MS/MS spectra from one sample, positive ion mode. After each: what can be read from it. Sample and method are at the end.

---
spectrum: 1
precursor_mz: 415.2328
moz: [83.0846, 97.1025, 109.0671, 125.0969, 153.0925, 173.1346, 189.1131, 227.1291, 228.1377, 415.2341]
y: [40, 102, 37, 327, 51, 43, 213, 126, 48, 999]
annotation: ["C6H11+", null, null, "C8H13O+", null, null, "C9H17O4+", null, null, "precursor"]
ID: Ion formula C21H35O8+; adduct and structure open. A better scan would help confirm this. Estimated probability 0.92. RT 4.1 min.

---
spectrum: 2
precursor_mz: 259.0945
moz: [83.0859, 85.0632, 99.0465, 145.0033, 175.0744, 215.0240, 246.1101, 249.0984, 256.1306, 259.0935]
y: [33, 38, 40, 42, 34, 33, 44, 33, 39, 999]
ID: Best ion formula, uncertain: C13H16NaO4+. A better scan would help confirm this. RT 4.1 min.

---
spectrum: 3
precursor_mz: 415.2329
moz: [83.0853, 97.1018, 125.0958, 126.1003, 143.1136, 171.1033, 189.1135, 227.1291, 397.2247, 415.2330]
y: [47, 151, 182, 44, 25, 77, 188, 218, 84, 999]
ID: Ion formula C21H35O8+; adduct and structure open. A better scan would help confirm this. RT 4.2 min.

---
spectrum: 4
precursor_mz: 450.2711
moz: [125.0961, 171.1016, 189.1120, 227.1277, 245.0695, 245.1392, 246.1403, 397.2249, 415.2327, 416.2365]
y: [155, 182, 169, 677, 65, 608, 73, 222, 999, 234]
annotation: ["C8H13O+", "C9H15O3+", "C9H17O4+", "C12H19O4+", null, "C12H21O5+", null, null, "C21H35O8+ (H2O + NH3 lost)", null]
ID: Best ion formula, uncertain: C21H40NO9+. RT 4.2 min.

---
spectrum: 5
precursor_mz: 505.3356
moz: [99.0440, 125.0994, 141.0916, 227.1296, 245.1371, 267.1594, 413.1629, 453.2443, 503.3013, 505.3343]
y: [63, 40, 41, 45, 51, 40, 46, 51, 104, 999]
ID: Fragments with one fitting formula: 141.0916 C8H13O2+. RT 4.2 min.

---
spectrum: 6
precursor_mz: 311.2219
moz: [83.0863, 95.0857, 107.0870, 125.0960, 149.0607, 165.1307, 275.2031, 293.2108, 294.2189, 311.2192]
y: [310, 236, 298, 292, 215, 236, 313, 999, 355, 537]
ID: Mass differences fit H2O to 293.2108. Fragments with one fitting formula: 95.0857 C7H11+, 83.0863 C6H11+. RT 4.2 min.

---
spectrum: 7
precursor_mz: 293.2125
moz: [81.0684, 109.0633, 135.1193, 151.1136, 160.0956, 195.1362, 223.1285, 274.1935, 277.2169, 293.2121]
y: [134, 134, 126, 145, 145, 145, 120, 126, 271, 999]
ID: Ion formula C18H29O3+; adduct and structure open. A better scan would help confirm this. RT 4.2 min.

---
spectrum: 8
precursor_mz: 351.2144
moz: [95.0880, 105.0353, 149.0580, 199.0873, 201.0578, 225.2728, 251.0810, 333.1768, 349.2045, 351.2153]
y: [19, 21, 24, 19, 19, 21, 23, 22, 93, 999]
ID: Best ion formula, uncertain: C20H31O5+. A better scan would help confirm this. RT 4.3 min.

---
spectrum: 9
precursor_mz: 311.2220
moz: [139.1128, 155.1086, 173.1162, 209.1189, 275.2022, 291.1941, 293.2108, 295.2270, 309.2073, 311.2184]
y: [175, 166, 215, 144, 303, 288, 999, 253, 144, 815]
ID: Mass differences fit H2O to 293.2108. RT 4.3 min.

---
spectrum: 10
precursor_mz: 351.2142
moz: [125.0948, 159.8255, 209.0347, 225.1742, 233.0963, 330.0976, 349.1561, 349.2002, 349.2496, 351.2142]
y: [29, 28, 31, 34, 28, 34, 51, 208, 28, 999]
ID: Best ion formula, uncertain: C18H32NaO5+. This ion alone may not settle the call. RT 4.3 min.

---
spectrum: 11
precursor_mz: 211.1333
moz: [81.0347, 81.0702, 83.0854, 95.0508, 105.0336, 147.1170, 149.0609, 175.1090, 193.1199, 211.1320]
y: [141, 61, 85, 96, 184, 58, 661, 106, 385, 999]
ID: Ion formula C12H19O3+; adduct and structure open. A better scan would help confirm this. RT 4.3 min.

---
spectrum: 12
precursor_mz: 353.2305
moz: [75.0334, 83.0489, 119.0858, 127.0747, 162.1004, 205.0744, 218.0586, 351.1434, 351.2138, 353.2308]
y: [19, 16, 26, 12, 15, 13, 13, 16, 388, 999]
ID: Fragments with one fitting formula: 119.0858 C9H11+. RT 4.3 min.

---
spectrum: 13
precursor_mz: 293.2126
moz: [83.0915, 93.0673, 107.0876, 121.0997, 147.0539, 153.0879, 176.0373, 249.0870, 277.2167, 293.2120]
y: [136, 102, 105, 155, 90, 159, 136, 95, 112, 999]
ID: Best ion formula, uncertain: C18H29O3+. A better scan would help confirm this. RT 4.3 min.

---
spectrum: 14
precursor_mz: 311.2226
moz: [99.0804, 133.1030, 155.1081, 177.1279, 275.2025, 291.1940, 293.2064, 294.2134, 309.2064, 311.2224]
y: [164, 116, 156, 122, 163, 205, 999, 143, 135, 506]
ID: C18H31O4+; most likely C18H30O4 as [M+H]+. No structure assigned. RT 4.3 min.

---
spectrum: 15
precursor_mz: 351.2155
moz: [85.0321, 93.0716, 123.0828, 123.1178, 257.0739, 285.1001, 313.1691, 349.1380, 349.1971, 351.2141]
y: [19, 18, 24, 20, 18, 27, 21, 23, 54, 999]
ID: Unassigned. RT 4.3 min.

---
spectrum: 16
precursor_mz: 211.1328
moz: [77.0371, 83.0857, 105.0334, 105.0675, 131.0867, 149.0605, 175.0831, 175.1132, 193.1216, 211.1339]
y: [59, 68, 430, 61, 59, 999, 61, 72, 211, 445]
annotation: [null, "C6H11+", "C7H5O+", null, null, "C9H9O2+ (C3H10O lost)", null, null, "C12H17O2+ (H2O lost)", "precursor"]
ID: C12H19O3+; most likely C12H18O3 as [M+H]+. No structure assigned. A better scan would help confirm this. Estimated probability 0.79. RT 4.3 min.

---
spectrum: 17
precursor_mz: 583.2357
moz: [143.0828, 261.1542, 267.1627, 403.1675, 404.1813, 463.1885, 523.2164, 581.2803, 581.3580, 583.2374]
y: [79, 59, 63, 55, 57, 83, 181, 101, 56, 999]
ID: Best ion formula, uncertain: C26H40NaO13+. A better scan would help confirm this. RT 4.3 min.

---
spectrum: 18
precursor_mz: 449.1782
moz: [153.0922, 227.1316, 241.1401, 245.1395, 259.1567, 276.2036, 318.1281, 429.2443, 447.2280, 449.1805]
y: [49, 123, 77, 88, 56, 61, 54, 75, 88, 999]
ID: Best ion formula, uncertain: C21H30NaO9+. A better scan would help confirm this. RT 4.3 min.

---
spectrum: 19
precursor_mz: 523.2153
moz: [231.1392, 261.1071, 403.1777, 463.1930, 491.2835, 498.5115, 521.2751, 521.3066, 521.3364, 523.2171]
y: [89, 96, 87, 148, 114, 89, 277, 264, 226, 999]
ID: Best ion formula, uncertain: C24H36NaO11+. A better scan would help confirm this. RT 4.3 min.

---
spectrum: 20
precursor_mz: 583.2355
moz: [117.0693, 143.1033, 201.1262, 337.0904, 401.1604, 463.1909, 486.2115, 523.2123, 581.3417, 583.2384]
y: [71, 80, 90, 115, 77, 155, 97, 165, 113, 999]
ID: Best ion formula, uncertain: C26H40NaO13+. A better scan would help confirm this. RT 4.4 min.

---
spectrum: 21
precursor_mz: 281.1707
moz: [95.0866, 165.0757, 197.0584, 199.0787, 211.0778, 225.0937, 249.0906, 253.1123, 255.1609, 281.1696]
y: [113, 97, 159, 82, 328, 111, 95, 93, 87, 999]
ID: Not annotated. RT 4.4 min.

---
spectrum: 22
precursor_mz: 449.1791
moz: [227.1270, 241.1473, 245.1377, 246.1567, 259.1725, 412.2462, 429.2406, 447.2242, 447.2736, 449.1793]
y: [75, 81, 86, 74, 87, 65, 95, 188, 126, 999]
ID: Best ion formula, uncertain: C21H30NaO9+. A better scan would help confirm this. RT 4.4 min.

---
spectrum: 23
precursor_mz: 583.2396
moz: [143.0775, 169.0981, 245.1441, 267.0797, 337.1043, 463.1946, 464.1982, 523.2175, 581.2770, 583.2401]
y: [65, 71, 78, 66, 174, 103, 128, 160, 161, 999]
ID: Mass differences fit C2H4O2 to 523.2175. RT 4.4 min.

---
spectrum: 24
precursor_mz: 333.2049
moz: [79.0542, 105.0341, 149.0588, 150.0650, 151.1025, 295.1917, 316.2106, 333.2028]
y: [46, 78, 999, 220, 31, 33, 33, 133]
annotation: ["C6H7+", "C7H5O+", "C9H9O2+", null, null, null, null, "precursor"]
ID: Ion formula C20H29O4+; adduct and structure open. A better scan would help confirm this. Estimated probability 0.94. RT 4.4 min.

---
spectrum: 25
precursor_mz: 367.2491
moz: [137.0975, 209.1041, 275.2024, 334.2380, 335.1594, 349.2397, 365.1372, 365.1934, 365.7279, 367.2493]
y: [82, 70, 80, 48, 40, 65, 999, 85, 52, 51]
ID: Best ion formula, uncertain: C21H35O5+. A better scan would help confirm this. Some main peaks are unassigned, so the spectrum may be mixed. RT 4.4 min.

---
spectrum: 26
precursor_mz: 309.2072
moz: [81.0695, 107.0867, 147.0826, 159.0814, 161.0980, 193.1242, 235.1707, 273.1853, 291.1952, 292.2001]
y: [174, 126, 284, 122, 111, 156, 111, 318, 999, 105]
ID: Mass differences fit H2O to 291.1952, 2 H2O to 273.1853. Formula candidates: C18H29O4+, score 0.87. The first would be C18H28O4 as [M+H]+. Under C18H29O4+: fragment formulas: 291.1952 C18H27O3+, 273.1853 C18H25O2+, 81.0695 C6H9+. RT 4.4 min.

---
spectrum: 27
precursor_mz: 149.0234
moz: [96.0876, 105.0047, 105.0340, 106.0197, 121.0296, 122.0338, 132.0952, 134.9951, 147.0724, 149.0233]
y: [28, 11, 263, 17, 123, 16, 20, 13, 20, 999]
annotation: [null, null, "C7H5O+ (CO2 lost)", null, null, null, null, null, null, "precursor"]
ID: Ion formula C8H5O3+; adduct and structure open. A better scan would help confirm this. Estimated probability 0.97. RT 4.5 min.

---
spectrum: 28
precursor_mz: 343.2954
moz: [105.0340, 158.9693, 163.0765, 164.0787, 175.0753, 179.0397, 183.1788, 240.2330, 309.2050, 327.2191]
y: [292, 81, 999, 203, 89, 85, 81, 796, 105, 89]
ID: Best ion formula, uncertain: C19H39N2O3+. RT 4.5 min.

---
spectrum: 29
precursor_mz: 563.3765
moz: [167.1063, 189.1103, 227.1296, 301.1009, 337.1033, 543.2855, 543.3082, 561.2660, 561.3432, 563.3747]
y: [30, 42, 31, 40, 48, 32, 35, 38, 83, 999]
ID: Best ion formula, uncertain: C27H56NaO10+. This ion alone may not settle the call. RT 4.6 min.

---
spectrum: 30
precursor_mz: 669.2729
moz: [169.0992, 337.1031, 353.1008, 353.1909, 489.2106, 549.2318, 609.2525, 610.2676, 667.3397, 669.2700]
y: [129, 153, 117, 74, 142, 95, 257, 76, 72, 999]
annotation: [null, null, null, "C26H25O+", "C24H34NaO9+", null, "C28H42NaO13+ (C2H4O2 lost)", null, null, "precursor"]
ID: Best ion formula, uncertain: C30H46NaO15+. Estimated probability 0.80. RT 4.6 min.

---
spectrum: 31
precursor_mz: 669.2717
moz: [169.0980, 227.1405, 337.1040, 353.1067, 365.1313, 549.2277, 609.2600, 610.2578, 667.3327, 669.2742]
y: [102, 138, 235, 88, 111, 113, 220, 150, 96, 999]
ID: Best ion formula, uncertain: C30H46NaO15+. A better scan would help confirm this. RT 4.6 min.

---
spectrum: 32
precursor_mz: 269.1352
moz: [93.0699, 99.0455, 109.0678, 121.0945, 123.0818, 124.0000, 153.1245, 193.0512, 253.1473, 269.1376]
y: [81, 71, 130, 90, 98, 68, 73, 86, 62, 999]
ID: Best ion formula, uncertain: C12H22NaO5+. This ion alone may not settle the call. RT 4.6 min.

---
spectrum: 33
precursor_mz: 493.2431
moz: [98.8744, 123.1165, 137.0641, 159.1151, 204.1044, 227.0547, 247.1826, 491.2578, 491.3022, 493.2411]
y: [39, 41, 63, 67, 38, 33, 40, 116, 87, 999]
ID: Best ion formula, uncertain: C24H38NaO9+. This ion alone may not settle the call. RT 4.6 min.

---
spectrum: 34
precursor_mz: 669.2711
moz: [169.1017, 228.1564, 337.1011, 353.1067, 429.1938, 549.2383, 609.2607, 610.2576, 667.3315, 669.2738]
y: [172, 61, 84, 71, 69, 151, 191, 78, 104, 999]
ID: Best ion formula, uncertain: C30H46NaO15+. A better scan would help confirm this. RT 4.6 min.

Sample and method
Species: Homo sapiens
Mass spectrometer: maXis
Preparation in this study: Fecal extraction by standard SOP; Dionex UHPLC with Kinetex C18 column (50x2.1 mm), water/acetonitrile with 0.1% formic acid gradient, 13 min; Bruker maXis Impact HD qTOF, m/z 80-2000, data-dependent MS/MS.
Run details: material: feces
Study: Danone fermentation study
Keywords: fecal, fermentation, fermented foods
